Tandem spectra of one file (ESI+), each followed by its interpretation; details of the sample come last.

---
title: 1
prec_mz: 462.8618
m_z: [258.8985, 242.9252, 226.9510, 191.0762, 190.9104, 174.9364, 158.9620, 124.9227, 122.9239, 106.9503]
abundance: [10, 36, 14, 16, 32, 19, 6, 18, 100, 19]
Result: Likely inorganic or metal-containing ion. (p = 0.80). Retention time: 70 s.

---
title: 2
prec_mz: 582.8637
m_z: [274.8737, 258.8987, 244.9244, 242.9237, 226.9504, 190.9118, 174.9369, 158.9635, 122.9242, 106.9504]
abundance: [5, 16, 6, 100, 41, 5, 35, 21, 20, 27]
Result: Likely inorganic or metal-containing ion. (p = 0.80). Retention time: 75 s.

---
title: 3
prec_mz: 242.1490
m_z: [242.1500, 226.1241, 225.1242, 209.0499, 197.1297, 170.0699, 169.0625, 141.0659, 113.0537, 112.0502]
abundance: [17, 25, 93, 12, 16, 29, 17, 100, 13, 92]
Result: Precursor loses NH3 to 225.1242. Best ion formula, uncertain: C11H20N3O3+. This scan alone may not settle the call. (p = 0.81). Retention time: 109 s.
Candidates for C11H19N3O3 [M+H]+, with the chance of each: NCCCCC1NC(=O)C2CC(O)CN2C1=O (in silico), p=0.08; CC(C)CC1NC(=O)C(CCC(N)=O)NC1=O, p=0.06; other, p=0.86

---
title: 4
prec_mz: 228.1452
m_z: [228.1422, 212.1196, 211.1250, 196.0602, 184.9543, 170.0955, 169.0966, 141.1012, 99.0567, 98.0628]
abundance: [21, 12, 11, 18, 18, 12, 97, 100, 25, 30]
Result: Best ion formula, uncertain: C9H18N5O2+. The call may need more than this one scan. (p = 0.65). Retention time: 110 s.
Candidates for C9H17N5O2 [M+H]+, with the chance of each: CC1NC(=O)C(CCCNC(=N)N)NC1=O (in silico), p=0.10; other, p=0.90

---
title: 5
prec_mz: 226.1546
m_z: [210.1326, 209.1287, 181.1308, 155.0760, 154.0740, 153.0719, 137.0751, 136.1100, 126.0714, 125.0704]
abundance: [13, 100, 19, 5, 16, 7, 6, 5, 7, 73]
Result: Precursor loses NH3 to 209.1287. Likely formula C11H19N3O2 ([M+H]+, ion C11H20N3O2+). This scan alone may not settle the call. (p = 0.79). Retention time: 197 s.

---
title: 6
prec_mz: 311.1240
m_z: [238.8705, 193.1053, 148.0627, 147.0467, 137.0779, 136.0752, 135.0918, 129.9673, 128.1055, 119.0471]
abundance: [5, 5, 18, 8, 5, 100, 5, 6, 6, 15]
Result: Main product ions: 136.0752 C8H10NO+, 135.0918 C8H11N2+, 128.1055 C7H14NO+. [M+H]+ of C14H18N2O6; a weak lead is tyrosylglutamic acid, NC(Cc1ccc(O)cc1)C(=O)NC(CCC(=O)O)C(=O)O or something close to it. (p = 0.52). Retention time: 257 s.
Candidates for C14H18N2O6 [M+H]+, with the chance of each: tyrosylglutamic acid, NC(Cc1ccc(O)cc1)C(=O)NC(CCC(=O)O)C(=O)O, p=0.38; other, p=0.62

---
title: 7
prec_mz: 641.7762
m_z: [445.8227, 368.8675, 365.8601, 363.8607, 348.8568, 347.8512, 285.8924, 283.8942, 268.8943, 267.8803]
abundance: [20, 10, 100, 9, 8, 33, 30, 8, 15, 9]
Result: Likely inorganic or metal-containing ion. (p = 0.80). Retention time: 282 s.

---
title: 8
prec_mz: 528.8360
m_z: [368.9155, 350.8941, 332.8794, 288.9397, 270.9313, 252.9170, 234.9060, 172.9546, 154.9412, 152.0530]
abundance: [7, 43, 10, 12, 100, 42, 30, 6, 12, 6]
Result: Likely inorganic or metal-containing ion. (p = 0.80). Retention time: 299 s.

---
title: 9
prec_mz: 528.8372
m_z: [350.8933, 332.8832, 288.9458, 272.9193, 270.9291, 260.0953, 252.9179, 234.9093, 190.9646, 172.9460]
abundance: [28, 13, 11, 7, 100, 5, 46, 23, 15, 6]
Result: Likely inorganic or metal-containing ion. (p = 0.80). Retention time: 306 s.

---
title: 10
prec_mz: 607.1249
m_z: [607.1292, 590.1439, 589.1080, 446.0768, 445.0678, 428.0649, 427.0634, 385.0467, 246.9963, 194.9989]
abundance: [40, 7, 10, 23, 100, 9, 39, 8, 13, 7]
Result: Precursor loses C6H10O5 to 445.0678, C6H12O6 to 427.0634. Assigned ions: 589.1080 C18H31NaO18P+, 427.0634 C12H21NaO13P+. Best ion formula, uncertain: C18H33NaO19P+. Retention time: 341 s.

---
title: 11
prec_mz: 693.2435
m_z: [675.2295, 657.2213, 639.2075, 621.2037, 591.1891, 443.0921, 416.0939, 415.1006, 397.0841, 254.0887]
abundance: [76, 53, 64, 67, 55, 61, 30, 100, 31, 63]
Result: Precursor loses H2O to 675.2295, 2 H2O to 657.2213, 3 H2O to 639.2075. Tentative formulas, best first: C39H37N2O10+ (score 0.20, explains 92%). Retention time: 546 s.

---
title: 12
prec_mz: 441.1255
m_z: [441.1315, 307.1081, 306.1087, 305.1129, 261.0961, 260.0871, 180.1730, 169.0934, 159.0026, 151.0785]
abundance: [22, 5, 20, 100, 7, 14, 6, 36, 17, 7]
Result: Fragment formulas: 306.1087 C17H17NNaO3+, 169.0934 C6H14N2NaO2+. [M+Na]+ of C20H22N2O8; best candidate, uncertain: Azotochelin, O=C(NCCCCC(NC(=O)c1cccc(O)c1O)C(=O)O)c1cccc(O)c1O. (p = 0.69). Retention time: 606 s.
Candidates for C20H22N2O8 [M+Na]+, with the chance of each: Azotochelin, O=C(NCCCCC(NC(=O)c1cccc(O)c1O)C(=O)O)c1cccc(O)c1O, p=0.69; other, p=0.31

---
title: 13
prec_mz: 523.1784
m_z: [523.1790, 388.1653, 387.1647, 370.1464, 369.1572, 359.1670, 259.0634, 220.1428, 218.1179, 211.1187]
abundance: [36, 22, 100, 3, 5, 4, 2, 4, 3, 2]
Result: Tentative formulas, best first: C20H31N2O14+ (score 0.11, explains 97%). Retention time: 616 s.

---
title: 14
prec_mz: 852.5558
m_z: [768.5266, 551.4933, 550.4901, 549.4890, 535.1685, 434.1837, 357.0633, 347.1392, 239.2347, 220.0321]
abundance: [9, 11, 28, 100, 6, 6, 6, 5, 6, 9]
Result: A weak lead: PI 34:2, C43H79O13P, [M+NH4]+. This scan alone may not settle the call. (p = 0.65). Retention time: 683 s.

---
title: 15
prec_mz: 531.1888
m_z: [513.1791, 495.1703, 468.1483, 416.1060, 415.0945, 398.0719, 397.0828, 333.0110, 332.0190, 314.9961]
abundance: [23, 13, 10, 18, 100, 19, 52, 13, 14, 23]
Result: Precursor loses H2O to 513.1791, 2 H2O to 495.1703. Tentative formulas, best first: C25H28FN4O8+ (score 0.15, explains 89%). Retention time: 708 s.

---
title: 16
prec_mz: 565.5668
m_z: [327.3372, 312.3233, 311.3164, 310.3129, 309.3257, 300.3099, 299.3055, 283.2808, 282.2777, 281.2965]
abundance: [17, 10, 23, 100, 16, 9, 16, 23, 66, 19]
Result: Peaks explained: 327.3372 C20H43N2O+, 310.3129 C20H40NO+, 309.3257 C20H41N2+, 299.3055 C18H39N2O+, 282.2777 C18H36NO+, 281.2965 C18H37N2+. [M+H]+ of C36H72N2O2; a weak lead is N-[2-(hexadecanoylamino)ethyl]octadecanamide, CCCCCCCCCCCCCCCCCC(=O)NCCNC(=O)CCCCCCCCCCCCCCC or something close to it. (p = 0.52). Retention time: 710 s.
Candidates for C36H72N2O2 [M+H]+, with the chance of each: N-[2-(hexadecanoylamino)ethyl]octadecanamide, CCCCCCCCCCCCCCCCCC(=O)NCCNC(=O)CCCCCCCCCCCCCCC, p=0.48; other, p=0.52

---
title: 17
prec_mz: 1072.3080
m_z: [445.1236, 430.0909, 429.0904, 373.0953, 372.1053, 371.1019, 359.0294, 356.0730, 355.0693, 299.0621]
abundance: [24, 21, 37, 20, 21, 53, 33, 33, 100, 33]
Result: Likely siloxane background ion. This scan alone may not settle the call. (p = 0.93). Retention time: 752 s.

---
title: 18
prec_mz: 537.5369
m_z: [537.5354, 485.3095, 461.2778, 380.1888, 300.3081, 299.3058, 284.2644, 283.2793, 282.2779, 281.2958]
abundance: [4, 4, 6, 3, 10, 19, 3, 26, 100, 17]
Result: [M+H]+ of C34H68N2O2; a weak lead is N-[2-(hexadecanoylamino)ethyl]hexadecanamide, CCCCCCCCCCCCCCCC(=O)NCCNC(=O)CCCCCCCCCCCCCCC or something close to it. This scan alone may not settle the call. (p = 0.69). Retention time: 757 s.
Candidates for C34H68N2O2 [M+H]+, with the chance of each: N-[2-(hexadecanoylamino)ethyl]hexadecanamide, CCCCCCCCCCCCCCCC(=O)NCCNC(=O)CCCCCCCCCCCCCCC, p=0.69; other, p=0.31

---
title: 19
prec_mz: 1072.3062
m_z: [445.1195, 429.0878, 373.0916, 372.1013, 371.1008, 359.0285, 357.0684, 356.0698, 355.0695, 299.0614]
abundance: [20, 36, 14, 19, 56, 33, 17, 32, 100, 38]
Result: Likely siloxane background ion. (p = 0.95). Retention time: 760 s.

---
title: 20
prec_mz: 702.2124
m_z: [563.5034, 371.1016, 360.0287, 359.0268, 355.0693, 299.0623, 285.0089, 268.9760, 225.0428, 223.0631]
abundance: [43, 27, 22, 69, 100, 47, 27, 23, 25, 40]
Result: Likely siloxane background ion. (p = 0.95). Retention time: 767 s.

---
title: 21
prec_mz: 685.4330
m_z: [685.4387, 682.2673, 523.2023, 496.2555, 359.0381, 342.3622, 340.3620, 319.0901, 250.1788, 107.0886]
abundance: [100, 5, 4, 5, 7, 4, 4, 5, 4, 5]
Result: Best ion formula, uncertain: C42H63NaO4P+. Another ion of the same compound would help confirm this. Retention time: 768 s.

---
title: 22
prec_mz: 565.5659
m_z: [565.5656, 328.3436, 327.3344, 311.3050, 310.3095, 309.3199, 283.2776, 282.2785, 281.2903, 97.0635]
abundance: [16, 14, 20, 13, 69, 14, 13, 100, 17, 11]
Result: Peaks explained: 310.3095 C20H40NO+, 282.2785 C18H36NO+. Best ion formula, uncertain: C36H73N2O2+. (p = 0.54). Retention time: 769 s.
Candidates for C36H72N2O2 [M+H]+, with the chance of each: N-[2-(hexadecanoylamino)ethyl]octadecanamide, CCCCCCCCCCCCCCCCCC(=O)NCCNC(=O)CCCCCCCCCCCCCCC, p=0.20; N-[4-(hexadecanoylamino)butyl]hexadecanamide, CCCCCCCCCCCCCCCC(=O)NCCCCNC(=O)CCCCCCCCCCCCCCC, p=0.08; other, p=0.72

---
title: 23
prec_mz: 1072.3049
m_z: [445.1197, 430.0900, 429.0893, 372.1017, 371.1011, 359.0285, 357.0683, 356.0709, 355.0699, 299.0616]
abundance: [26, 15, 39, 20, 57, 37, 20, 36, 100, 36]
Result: Likely siloxane background ion. (p = 0.95). Retention time: 769 s.

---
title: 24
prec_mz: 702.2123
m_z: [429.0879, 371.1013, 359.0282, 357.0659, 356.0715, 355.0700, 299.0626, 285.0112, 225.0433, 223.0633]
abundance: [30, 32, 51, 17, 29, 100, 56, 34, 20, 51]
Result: Likely siloxane background ion. (p = 0.95). Retention time: 773 s.

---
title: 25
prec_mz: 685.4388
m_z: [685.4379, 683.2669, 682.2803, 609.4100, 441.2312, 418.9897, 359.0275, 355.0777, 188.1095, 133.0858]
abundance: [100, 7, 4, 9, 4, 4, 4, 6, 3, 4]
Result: Best ion formula, uncertain: C42H63NaO4P+. Another ion of the same compound would help confirm this. Retention time: 777 s.

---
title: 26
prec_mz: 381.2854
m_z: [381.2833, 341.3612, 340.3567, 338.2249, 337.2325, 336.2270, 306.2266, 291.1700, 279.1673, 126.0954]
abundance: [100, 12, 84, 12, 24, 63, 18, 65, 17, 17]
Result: Precursor loses C2H7N to 336.2270. Best ion formula, uncertain: C20H37N4O3+. This scan alone may not settle the call. Retention time: 778 s.

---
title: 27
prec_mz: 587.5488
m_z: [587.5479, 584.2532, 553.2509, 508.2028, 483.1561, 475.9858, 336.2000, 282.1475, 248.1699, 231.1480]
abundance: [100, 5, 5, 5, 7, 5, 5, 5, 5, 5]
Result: Ion formula C36H72N2NaO2+; adduct and structure open. Another ion of the same compound would help confirm this. Retention time: 786 s.

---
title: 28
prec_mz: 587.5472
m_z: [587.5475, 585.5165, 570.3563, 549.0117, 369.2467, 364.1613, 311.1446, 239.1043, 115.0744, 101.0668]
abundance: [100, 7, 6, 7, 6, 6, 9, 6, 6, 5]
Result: Ion formula C36H72N2NaO2+; adduct and structure open. Another ion of the same compound would help confirm this. Retention time: 788 s.

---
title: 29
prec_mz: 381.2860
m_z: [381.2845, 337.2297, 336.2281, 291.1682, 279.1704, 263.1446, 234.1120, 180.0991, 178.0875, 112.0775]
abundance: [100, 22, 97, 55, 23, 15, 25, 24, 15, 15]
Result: Precursor loses C2H7N to 336.2281. Peaks explained: 336.2281 C18H30N3O3+, 279.1704 C15H23N2O3+, 112.0775 C6H10NO+. Likely formula C20H36N4O3 ([M+H]+, ion C20H37N4O3+). (p = 0.80). Retention time: 790 s.

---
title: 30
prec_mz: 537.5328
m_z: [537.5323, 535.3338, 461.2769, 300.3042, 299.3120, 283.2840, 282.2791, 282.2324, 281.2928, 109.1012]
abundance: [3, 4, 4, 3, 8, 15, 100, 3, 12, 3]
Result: Assigned ions: 282.2791 C18H36NO+, 281.2928 C18H37N2+. [M+H]+ of C34H68N2O2; a weak lead is N-[2-(hexadecanoylamino)ethyl]hexadecanamide, CCCCCCCCCCCCCCCC(=O)NCCNC(=O)CCCCCCCCCCCCCCC or something close to it. Class: Fatty Acyls. (p = 0.63). Retention time: 790 s.
Candidates for C34H68N2O2 [M+H]+, with the chance of each: N-[2-(hexadecanoylamino)ethyl]hexadecanamide, CCCCCCCCCCCCCCCC(=O)NCCNC(=O)CCCCCCCCCCCCCCC, p=0.63; other, p=0.37

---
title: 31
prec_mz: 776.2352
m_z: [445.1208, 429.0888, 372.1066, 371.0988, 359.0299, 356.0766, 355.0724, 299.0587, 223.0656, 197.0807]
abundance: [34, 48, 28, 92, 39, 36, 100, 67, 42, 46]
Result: Likely siloxane background ion. This scan alone may not settle the call. (p = 0.91). Retention time: 798 s.

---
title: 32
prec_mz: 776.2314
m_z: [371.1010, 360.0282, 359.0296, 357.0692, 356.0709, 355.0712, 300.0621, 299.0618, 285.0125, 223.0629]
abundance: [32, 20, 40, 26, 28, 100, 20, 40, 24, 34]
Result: Likely siloxane background ion. (p = 0.95). Retention time: 803 s.

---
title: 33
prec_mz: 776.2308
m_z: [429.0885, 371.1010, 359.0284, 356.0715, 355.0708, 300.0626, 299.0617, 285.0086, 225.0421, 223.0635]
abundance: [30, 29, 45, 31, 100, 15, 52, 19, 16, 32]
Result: Likely siloxane background ion. (p = 0.95). Retention time: 806 s.

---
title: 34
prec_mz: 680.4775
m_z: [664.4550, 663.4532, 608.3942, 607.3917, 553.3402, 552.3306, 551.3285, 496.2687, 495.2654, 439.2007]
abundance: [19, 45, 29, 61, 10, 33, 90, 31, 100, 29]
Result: Precursor loses NH3 to 663.4532. Fragments: 663.4532 C42H64O4P+, 607.3917 C38H56O4P+, 553.3402 C34H50O4P+, 551.3285 C34H48O4P+, 495.2654 C30H40O4P+, 439.2007 C26H32O4P+. [M+NH4]+ of C42H63O4P, probably Tris(2,4-di-tert-butylphenyl)phosphate, CC(C)(C)c1ccc(OP(=O)(Oc2ccc(C(C)(C)C)cc2C(C)(C)C)Oc2ccc(C(C)(C)C)cc2C(C)(C)C)c(C(C)(C)C)c1. (p = 0.74). Retention time: 807 s.
Candidates for C42H63O4P [M+NH4]+, with the chance of each: Tris(2,4-di-tert-butylphenyl)phosphate, CC(C)(C)c1ccc(OP(=O)(Oc2ccc(C(C)(C)C)cc2C(C)(C)C)Oc2ccc(C(C)(C)C)cc2C(C)(C)C)c(C(C)(C)C)c1, p=0.74; other, p=0.26

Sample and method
Organism listed for the study: Colostethus panamansis
Instrument: maXis
Extract: ethyl acetate
Medium: R2A broth
Setting: dorsal skin
Project: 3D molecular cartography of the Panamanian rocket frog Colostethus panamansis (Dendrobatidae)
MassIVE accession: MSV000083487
